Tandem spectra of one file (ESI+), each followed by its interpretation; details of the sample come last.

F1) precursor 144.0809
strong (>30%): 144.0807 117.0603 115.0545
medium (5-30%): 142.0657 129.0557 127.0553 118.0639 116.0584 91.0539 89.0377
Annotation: Ion formula C10H10N+; adduct and structure open. A better scan would help confirm this. Retention 122 s.

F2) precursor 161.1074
strong (>30%): 144.0811 143.0733 [C10H9N+•]
medium (5-30%): 155.0602 145.0851 117.0691 [C9H9+ loss of CH4N2] 115.0551 [C9H7+ loss of CH6N2] 91.0543 [C7H7+ loss of C3H6N2]
weak (<5%): 142.0655 127.0555 118.0717
Annotation: [M+H]+ of C10H12N2, probably Tryptamine, NCCc1c[nH]c2ccccc12. Likely class: Indoles and derivatives. Confidence 0.83. Retention 122 s.
Possible structures for C10H12N2 [M+H]+ (probability): Tryptamine, NCCc1c[nH]c2ccccc12 (0.83); not listed (0.17)

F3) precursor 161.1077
strong (>30%): 144.0806 143.0729 [C10H9N+•]
medium (5-30%): 155.0606 145.0842 117.0679 115.0546 [C9H7+ loss of CH6N2]
weak (<5%): 142.0649 128.0511 127.0529 91.0543 [C7H7+ loss of C3H6N2]
Annotation: [M+H]+ of C10H12N2, probably Tryptamine, NCCc1c[nH]c2ccccc12. Likely class: Indoles and derivatives. Confidence 0.83. Retention 124 s.
Possible structures for C10H12N2 [M+H]+ (probability): Tryptamine, NCCc1c[nH]c2ccccc12 (0.83); not listed (0.17)

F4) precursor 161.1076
strong (>30%): 144.0809 143.0731 [C10H9N+•]
medium (5-30%): 155.0605 145.0838 117.0685 115.0540 [C9H7+ loss of CH6N2] 91.0543 [C7H7+ loss of C3H6N2]
weak (<5%): 128.0511 127.0540 116.0572
Annotation: [M+H]+ of C10H12N2, probably Tryptamine, NCCc1c[nH]c2ccccc12. Likely class: Indoles and derivatives. Confidence 0.83. Retention 132 s.
Possible structures for C10H12N2 [M+H]+ (probability): Tryptamine, NCCc1c[nH]c2ccccc12 (0.83); not listed (0.17)

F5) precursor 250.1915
strong (>30%): 136.0876 [C7H10N3+]
medium (5-30%): 148.0867 [C8H10N3+] 137.0903 122.0710 [C6H8N3+] 121.0666 119.0601 [C7H7N2+] 109.0761 [C6H9N2+] 108.0690 [C6H8N2+•] 107.0597 [C6H7N2+] 95.0602 [C5H7N2+]
Annotation: Likely formula C14H23N3O ([M+H]+, ion C14H24N3O+). Confidence 0.82. Retention 194 s.

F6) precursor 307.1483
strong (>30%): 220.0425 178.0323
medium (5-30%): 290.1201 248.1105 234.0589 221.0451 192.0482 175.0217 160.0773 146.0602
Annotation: Formula candidates: C16H23N2O2S+ (63% of fragment height). If right, neutral C16H22N2O2S, [M+H]+. If C16H23N2O2S+: main product ions: 248.1105 C14H18NOS+, 234.0589 C12H12NO2S+, 220.0425 C11H10NO2S+, 192.0482 C10H10NOS+, 178.0323 C9H8NOS+, 175.0217 C10H7OS+, 146.0602 C9H8NO+. Retention 242 s.

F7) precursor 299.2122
strong (>30%): 186.0917 [C12H12NO+] 158.0969 [C11H12N+] 144.0808
medium (5-30%): 187.0945 168.0814 [C12H10N+] 159.1003 157.0872 145.0851 143.0723 [C10H9N+•]
weak (<5%): 123.0801 [C8H11O+]
Annotation: Likely formula C19H26N2O ([M+H]+, ion C19H27N2O+). Confidence 0.85. Retention 312 s.

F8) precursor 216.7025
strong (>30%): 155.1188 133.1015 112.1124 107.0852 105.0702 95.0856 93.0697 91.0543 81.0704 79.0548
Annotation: No confident match or formula. Retention 340 s.

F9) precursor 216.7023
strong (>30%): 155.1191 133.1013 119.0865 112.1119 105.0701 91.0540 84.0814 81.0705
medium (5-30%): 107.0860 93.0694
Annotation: Unassigned. Retention 342 s.

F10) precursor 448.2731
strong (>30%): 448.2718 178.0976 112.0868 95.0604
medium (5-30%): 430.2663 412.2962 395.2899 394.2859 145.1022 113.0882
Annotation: Mass differences fit HCl to 412.2962. Low-mass fragments fit 112.0868 C5H10N3+, 95.0604 C5H7N2+. Formula candidates: C25H39ClN3O2+ (65% of fragment height). Retention 344 s.

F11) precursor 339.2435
strong (>30%): 186.0920 [C12H12NO+] 158.0965 [C11H12N+]
medium (5-30%): 220.2063 [C15H26N+] 187.0937 168.0812 [C12H10N+] 159.1005 144.0812 143.0739 130.0640 121.0648 [C8H9O+]
Annotation: Likely formula C22H30N2O ([M+H]+, ion C22H31N2O+). Confidence 0.81. Retention 348 s.
Possible structures for C22H30N2O [M+H]+ (probability): Cc1[nH]c2c(C)cccc2c(=O)c1CN1CC2(C)CC1CC(C)(C)C2 (0.15); CC(C)C1C2CCC(NC(=O)CCCc3c[nH]c4ccccc34)C1C2 (0.08); Cc1ccc2[nH]c(C)c(CN3CC4(C)CC3CC(C)(C)C4)c(=O)c2c1 (0.04); not listed (0.73)

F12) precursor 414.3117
strong (>30%): 112.0864 [C5H10N3+] 95.0607 [C5H7N2+]
medium (5-30%): 398.3160 397.3103 396.3036 378.2943 187.0875 [C11H11N2O+] 178.0950 144.0797 121.0637
Annotation: Likely formula C25H39N3O2 ([M+H]+, ion C25H40N3O2+). Confidence 0.75. Retention 350 s.

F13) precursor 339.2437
strong (>30%): 180.0808 [C13H10N+] 156.0810 [C11H10N+] 144.0810
medium (5-30%): 186.0935 185.1050 171.0908 169.0843 168.0819 [C12H10N+] 158.0961 [C11H12N+] 129.0700 [C10H9+]
Annotation: Likely formula C22H30N2O ([M+H]+, ion C22H31N2O+). Confidence 0.77. Retention 355 s.

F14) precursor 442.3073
strong (>30%): 156.0770 [C6H10N3O2+] 110.0714 [C5H8N3+]
medium (5-30%): 442.3074 [C26H40N3O3+ precursor] 157.0798 111.0741
weak (<5%): 396.3027 95.0605 93.0451 83.0607
Annotation: Tentatively the lipid FA 20:4 amide of histidine (C26H39N3O3, [M+H]+). Confidence 0.58. Retention 383 s.

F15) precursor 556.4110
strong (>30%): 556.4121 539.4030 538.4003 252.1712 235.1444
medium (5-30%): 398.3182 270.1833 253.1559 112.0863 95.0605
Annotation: Mass differences fit H2O to 538.4003. Low-mass fragments fit 95.0605 C5H7N2+. Retention 386 s.

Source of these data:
MS platform: maXis
Preparation in this study: Fatty acids chemically coupled to amines; crude mixtures analysed by LC-MS/MS on a Bruker maXis Q-ToF in positive mode, Kinetex polar C18 column, water/acetonitrile with 0.1% formic acid gradient.
Material: synthetic N-acyl amide mixture from C20:4 fatty acid
Run type: standard
Method: LC-MS/MS positive mode, maXis Q-ToF
Study: Synthetic mixtures of acyl amides
